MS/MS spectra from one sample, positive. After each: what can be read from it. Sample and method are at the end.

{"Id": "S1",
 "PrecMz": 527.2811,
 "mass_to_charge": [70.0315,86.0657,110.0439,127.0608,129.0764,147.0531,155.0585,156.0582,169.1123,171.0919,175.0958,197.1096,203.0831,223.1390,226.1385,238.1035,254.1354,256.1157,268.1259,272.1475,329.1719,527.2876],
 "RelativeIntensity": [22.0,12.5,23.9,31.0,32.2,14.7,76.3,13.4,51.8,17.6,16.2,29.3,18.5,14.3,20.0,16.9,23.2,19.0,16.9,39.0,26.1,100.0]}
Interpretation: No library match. No formula scored well. By mass alone: 171.0919 C11H11N2+. RT 1.0 min.

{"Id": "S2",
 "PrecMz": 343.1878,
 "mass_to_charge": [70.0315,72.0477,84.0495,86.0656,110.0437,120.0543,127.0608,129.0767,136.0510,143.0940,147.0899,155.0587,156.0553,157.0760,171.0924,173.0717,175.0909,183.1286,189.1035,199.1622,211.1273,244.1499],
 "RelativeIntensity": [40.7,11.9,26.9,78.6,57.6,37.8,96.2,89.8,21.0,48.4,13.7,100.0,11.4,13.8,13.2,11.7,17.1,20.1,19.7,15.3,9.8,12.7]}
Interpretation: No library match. No formula scored well. By mass alone: 157.0760 C10H9N2+, 156.0553 C9H6N3+. RT 1.3 min.

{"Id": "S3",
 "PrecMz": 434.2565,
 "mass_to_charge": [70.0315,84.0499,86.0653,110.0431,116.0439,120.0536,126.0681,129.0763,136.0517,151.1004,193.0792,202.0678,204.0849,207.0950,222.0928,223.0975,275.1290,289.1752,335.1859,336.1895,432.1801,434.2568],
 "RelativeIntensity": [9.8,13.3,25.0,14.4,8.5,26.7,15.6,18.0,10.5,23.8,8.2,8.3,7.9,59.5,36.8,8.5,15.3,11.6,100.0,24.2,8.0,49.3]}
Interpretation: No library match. No formula scored well. RT 3.8 min.

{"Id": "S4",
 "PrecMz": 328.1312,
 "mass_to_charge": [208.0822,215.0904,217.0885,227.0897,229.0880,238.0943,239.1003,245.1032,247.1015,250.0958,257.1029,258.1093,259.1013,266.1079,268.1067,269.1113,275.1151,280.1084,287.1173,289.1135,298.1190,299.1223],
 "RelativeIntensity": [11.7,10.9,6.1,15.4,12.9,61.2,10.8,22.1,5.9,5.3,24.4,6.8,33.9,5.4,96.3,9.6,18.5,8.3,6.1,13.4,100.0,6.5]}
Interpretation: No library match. Candidate ion formulas, none certain: C17H18N3O4+ 0.12. Neutral losses: CH2O to 298.1190. RT 4.2 min.

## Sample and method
Sample origin: Paenibacillus
Acquired on: impact HD
Treatment: coffee extract
Time: 48 h
Medium: Nutrient Broth
Material: bacterial culture extract
Study: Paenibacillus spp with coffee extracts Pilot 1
